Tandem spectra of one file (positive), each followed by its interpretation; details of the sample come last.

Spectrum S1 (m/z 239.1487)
ms2 = [(89.060,100,"C4H9O2+"),(133.086,38,"C6H13O3+"),(239.147,5,"C10H23O6+ (precursor)"),(177.112,3)]
Annotation?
[M+H]+ of C10H22O6, probably pentaethylene glycol, OCCOCCOCCOCCOCCO. CE 27.5.
Structure candidates for C10H22O6 [M+H]+, most likely first: pentaethylene glycol, OCCOCCOCCOCCOCCO (0.90); none of these (0.10)

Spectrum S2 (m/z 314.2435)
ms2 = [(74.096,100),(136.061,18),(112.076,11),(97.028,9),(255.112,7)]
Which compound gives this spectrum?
Tentative formulas, best first: C16H32N3O3+, score 0.56. The first would be C16H31N3O3 as [M+H]+. If C16H32N3O3+: fragment formulas: 112.076 C6H10NO+, 97.028 C5H5O2+, 74.096 C4H12N+. CE 27.5.

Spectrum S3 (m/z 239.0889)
ms2 = [(239.089,100,"C10H16NaO5+ (precursor)"),(89.060,49,"C4H9O2+"),(196.071,33),(136.050,26),(164.045,24)]
Which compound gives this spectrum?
[M+Na]+ of C10H16O5; best candidate, uncertain: Lactone G (AA-DEG), O=C1CCCCC(=O)OCCOCCO1. Another ion of the same compound would help confirm this. CE 27.5.

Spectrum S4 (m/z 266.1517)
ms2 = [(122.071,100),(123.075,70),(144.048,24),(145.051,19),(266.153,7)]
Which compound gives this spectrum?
Ion formula C13H25KNO2+; adduct and structure open. Another ion of the same compound would help confirm this. CE 27.5.

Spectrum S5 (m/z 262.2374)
ms2 = [(262.237,100,"C14H32NO3+ (precursor)"),(200.201,43,"C12H26NO+"),(88.076,7,"C4H10NO+"),(102.091,6,"C5H12NO+"),(214.216,6,"C13H28NO+"),(70.065,4,"C4H8N+"),(244.226,4,"C14H30NO2+")]
Identity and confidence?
Tentative composition C14H32NO3+. The call may need more than this one scan. CE 27.5.
Structure candidates for C14H31NO3 [M+H]+, most likely first: N,N-bis(2-hydroxyethyl)decan-1-amine oxide, CCCCCCCCCC[N+]([O-])(CCO)CCO (0.35); none of these (0.65)

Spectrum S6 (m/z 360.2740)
ms2 = [(85.028,100,"C4H5O2+"),(360.274,97,"C19H38NO5+ (precursor)"),(60.081,13,"C3H10N+"),(145.049,11,"C6H9O4+")]
What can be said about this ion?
A weak lead: CAR 12:0;O, C19H37NO5, [M+H]+. CE 27.5.

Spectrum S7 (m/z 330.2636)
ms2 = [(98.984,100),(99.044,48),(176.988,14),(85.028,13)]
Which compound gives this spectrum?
Tentative composition C18H36NO4+. Much of the strong signal is not assigned to this ion. CE 27.5.

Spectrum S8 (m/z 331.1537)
ms2 = [(99.044,100,"C5H7O2+"),(98.984,34),(55.018,9,"C3H3O+"),(121.065,7,"C8H9O+"),(193.086,6,"C11H13O3+"),(149.060,4),(176.989,4)]
Identity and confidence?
Ion C19H23O5+, likely [M+H]+ of C19H22O5; structure open. CE 27.5.

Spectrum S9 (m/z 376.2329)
ms2 = [(113.059,100,"C6H9O2+"),(55.018,13,"C3H3O+"),(302.186,4)]
Best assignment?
Tentative composition C18H34NO7+. CE 27.5.
Structure candidates for C18H30O7 [M+NH4]+, most likely first: C=CC(=O)OCC(C)OCC(C)OCC(C)OCC(C)OC(=O)C=C (0.35); C=CC(=O)OC(C)COC(C)COCC(C)OCC(C)OC(=O)C=C (in silico) (0.03); none of these (0.62)

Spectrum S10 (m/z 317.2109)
ms2 = [(299.200,100,"C20H27O2+"),(85.028,75,"C4H5O2+"),(317.211,47,"C20H29O3+ (precursor)"),(95.085,47,"C7H11+"),(137.096,43,"C9H13O+")]
Identity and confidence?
Ion C20H29O3+, likely [M+H]+ of C20H28O3; structure open. CE 27.5.
Structure candidates for C20H28O3 [M+H]+, most likely first: 5,6-epoxyretinoate, CC(C=CC12OC1(C)CCCC2(C)C)=CC=CC(C)=CC(=O)O (0.25); CCCCCc1cc(O)c2c(c1)OC(C)(C)C1CCC(=O)CC21 (0.06); none of these (0.69)

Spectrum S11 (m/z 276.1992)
ms2 = [(259.172,100,"C14H27O2S+"),(163.148,73,"C12H19+"),(181.159,46,"C12H21O+"),(149.023,28),(83.086,21,"C6H11+"),(81.070,20,"C6H9+"),(69.005,20),(199.169,18,"C12H23O2+"),(97.101,18,"C7H13+")]
What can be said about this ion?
Tentative composition C14H30NO2S+. CE 27.5.

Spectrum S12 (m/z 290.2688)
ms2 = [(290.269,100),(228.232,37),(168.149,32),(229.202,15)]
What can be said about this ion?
Tentative composition C16H36NO3+. CE 27.5.

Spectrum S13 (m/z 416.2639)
ms2 = [(83.085,100,"C6H11+"),(119.085,33,"C9H11+"),(55.054,29,"C4H7+"),(120.089,20),(155.106,15,"C9H15O2+"),(73.028,14,"C3H5O2+")]
What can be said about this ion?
Ion C21H38NO7+, likely [M+NH4]+ of C21H34O7; structure open. CE 27.5.

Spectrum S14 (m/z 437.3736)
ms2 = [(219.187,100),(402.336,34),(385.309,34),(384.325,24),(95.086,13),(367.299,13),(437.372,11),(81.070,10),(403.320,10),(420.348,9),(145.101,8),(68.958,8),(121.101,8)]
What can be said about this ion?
Mass differences fit H2O + NH3 to 402.336. Small ions: 145.101 C11H13+, 95.086 C7H11+, 81.070 C6H9+. CE 27.5.

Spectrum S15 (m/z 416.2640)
ms2 = [(83.085,100,"C6H11+"),(55.054,27,"C4H7+"),(155.107,17,"C9H15O2+"),(119.085,17,"C9H11+"),(73.028,16,"C3H5O2+"),(173.117,12,"C9H17O3+"),(120.089,12),(245.137,10,"C12H21O5+"),(227.128,9,"C12H19O4+"),(101.096,9,"C6H13O+"),(74.096,6)]
What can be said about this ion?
Ion C21H38NO7+, likely [M+NH4]+ of C21H34O7; structure open. CE 27.5.

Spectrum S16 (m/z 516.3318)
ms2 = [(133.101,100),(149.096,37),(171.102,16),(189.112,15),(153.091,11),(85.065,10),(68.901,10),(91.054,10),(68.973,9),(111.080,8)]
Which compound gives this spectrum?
Tentative formulas, best first: C30H46NO6+, score 0.89. If C30H46NO6+: main product ions: 189.112 C9H17O4+, 171.102 C9H15O3+, 153.091 C9H13O2+, 149.096 C10H13O+, 133.101 C10H13+, 111.080 C7H11O+, 91.054 C7H7+, 85.065 C5H9O+. CE 27.5.

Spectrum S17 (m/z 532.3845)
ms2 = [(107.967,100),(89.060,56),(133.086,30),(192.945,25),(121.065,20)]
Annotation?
Ion formula C28H54NO8+; adduct and structure open. This scan alone may not settle the call. Much of the strong signal is not assigned to this ion. CE 27.5.

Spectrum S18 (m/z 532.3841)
ms2 = [(107.967,100),(89.060,73),(133.086,43),(57.070,32,"C4H9+"),(68.899,25),(121.065,23,"C8H9O+"),(192.944,22),(277.922,21)]
Annotation?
Ion formula C28H54NO8+; adduct and structure open. This scan alone may not settle the call. CE 27.5.

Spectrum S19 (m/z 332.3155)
ms2 = [(332.315,100,"C19H42NO3+ (precursor)"),(150.112,12,"C6H16NO3+"),(132.102,10,"C6H14NO2+"),(88.076,5,"C4H10NO+"),(98.984,5),(270.279,4,"C17H36NO+"),(288.289,4,"C17H38NO2+"),(114.091,3,"C6H12NO+"),(70.065,3,"C4H8N+"),(57.070,2,"C4H9+")]
What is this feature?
[M]+ of C19H42NO3; probably tris(2-hydroxyethyl)-tridecylazanium, CCCCCCCCCCCCC[N+](CCO)(CCO)CCO or a near isomer. CE 27.5.
Structure candidates for C19H42NO3 [M]+, most likely first: tris(2-hydroxyethyl)-tridecylazanium, CCCCCCCCCCCCC[N+](CCO)(CCO)CCO (0.73); none of these (0.27)

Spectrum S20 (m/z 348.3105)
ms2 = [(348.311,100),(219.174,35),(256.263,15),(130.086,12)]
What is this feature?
Ion formula C19H42NO4+; adduct and structure open. This scan alone may not settle the call. CE 27.5.

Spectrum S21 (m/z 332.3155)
ms2 = [(332.315,100,"C19H42NO3+ (precursor)"),(88.076,14,"C4H10NO+"),(150.112,12,"C6H16NO3+"),(132.102,8,"C6H14NO2+"),(270.279,8,"C17H36NO+"),(98.984,7),(288.289,3,"C17H38NO2+"),(70.065,3,"C4H8N+"),(57.070,3,"C4H9+"),(71.086,2,"C5H11+"),(85.028,2,"C4H5O2+"),(102.091,2,"C5H12NO+"),(114.091,2,"C6H12NO+"),(85.101,1,"C6H13+")]
Best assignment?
[M]+ of C19H42NO3; probably tris(2-hydroxyethyl)-tridecylazanium, CCCCCCCCCCCCC[N+](CCO)(CCO)CCO or a near isomer. CE 27.5.
Structure candidates for C19H42NO3 [M]+, most likely first: tris(2-hydroxyethyl)-tridecylazanium, CCCCCCCCCCCCC[N+](CCO)(CCO)CCO (0.73); none of these (0.27)

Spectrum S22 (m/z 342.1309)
ms2 = [(184.073,100),(86.096,13,"C5H12N+"),(125.000,5,"C2H6O4P+"),(342.130,5,"C12H25NO8P+ (precursor)")]
Best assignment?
Ion C12H25NO8P+, likely [M+H]+ of C12H24NO8P; structure open. CE 27.5.
Structure candidates for C12H24NO8P [M+H]+, most likely first: CC(=O)OCC(COP(=O)([O-])OCC[N+](C)(C)C)OC(C)=O (0.43); CCCC(=O)OC(COP(=O)([O-])OCC[N+](C)(C)C)C(=O)O (in silico) (0.06); none of these (0.51)
